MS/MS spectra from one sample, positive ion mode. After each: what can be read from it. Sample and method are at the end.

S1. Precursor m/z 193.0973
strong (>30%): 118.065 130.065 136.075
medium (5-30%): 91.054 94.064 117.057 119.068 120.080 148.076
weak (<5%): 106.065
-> Likely N-(2-acetylphenyl)-2-aminoacetamide, CC(=O)c1ccccc1NC(=O)CN (C10H12N2O2, [M+H]+). (p = 0.77). tR 0.6 min.
Annotated peaks: 148.076 C9H10NO+ loss of CH3NO; 136.075 C8H10NO+ from *Nc1ccccc1C(C)=O; 130.065 C9H8N+ loss of CH5NO2; 120.080 C8H10N+ loss of C2H3NO2; 118.065 C8H8N+ loss of C2H5NO2; 106.065 C7H8N+ loss of C3H5NO2; 94.064 C6H8N+ loss of C4H5NO2; 91.054 C7H7+
Chance of each structure for C10H12N2O2 [M+H]+: N-(2-acetylphenyl)-2-aminoacetamide, CC(=O)c1ccccc1NC(=O)CN (0.77); other (0.23)

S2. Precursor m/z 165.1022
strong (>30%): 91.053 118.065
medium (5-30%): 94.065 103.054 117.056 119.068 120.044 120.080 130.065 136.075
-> Likely Kynuramine, NCCC(=O)c1ccccc1N (C9H12N2O, [M+H]+). (p = 0.77). tR 0.6 min.
Annotated peaks: 136.075 C8H10NO+ loss of CH3N; 130.065 C9H8N+ loss of H2O + NH3; 120.080 C8H10N+ loss of CH3NO; 120.044 C7H6NO+ loss of C2H7N; 118.065 C8H8N+ loss of CH5NO; 117.056 C8H7N+•; 103.054 C8H7+ loss of CH6N2O; 94.065 C6H8N+ from *c1ccccc1N; 91.053 C7H7+ loss of C2H6N2O
Chance of each structure for C9H12N2O [M+H]+: Kynuramine, NCCC(=O)c1ccccc1N (0.77); other (0.23)

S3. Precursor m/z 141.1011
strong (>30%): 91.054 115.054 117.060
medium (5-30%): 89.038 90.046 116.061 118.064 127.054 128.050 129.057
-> Formula: undetermined. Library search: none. tR 1.2 min.

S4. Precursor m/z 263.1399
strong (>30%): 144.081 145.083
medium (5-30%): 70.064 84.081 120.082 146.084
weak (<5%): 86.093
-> Small ions: 144.081 C10H10N+, 84.081 C5H10N+. Formula: undetermined. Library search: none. tR 1.2 min.

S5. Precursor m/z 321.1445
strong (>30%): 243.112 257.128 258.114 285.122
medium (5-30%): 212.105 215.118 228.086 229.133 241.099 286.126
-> Best ion formula, uncertain: C16H21N2O5+. This spectrum alone may not be enough to confirm it. (p = 0.55). tR 3.5 min.
Annotated peaks: 285.122 C16H17N2O3+ loss of 2 H2O; 257.128 C15H17N2O2+ loss of CH2O2 + H2O; 243.112 C14H15N2O2+ loss of C2H6O3; 229.133 C14H17N2O+ loss of C2H4O4; 228.086 C10H14NO5+ loss of C6H7N; 215.118 C13H15N2O+

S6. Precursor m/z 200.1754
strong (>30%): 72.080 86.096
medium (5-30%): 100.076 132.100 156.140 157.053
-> Likely formula C10H21N3O ([M+H]+, ion C10H22N3O+). (p = 0.72). tR 3.6 min.
Annotated peaks: 100.076 C5H10NO+; 86.096 C5H12N+; 72.080 C4H10N+
Chance of each structure for C10H21N3O [M+H]+: 1,5,9-triazacyclotridecan-4-one, O=C1CCNCCCCNCCCN1 (0.10); other (0.90)

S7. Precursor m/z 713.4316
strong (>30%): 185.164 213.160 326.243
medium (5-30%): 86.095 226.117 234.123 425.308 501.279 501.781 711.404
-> Small ions: 86.095 C5H12N+. Formula: undetermined. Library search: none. tR 3.8 min.

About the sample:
Source: Acinonyx jubatus
Instrument: maXis
Project: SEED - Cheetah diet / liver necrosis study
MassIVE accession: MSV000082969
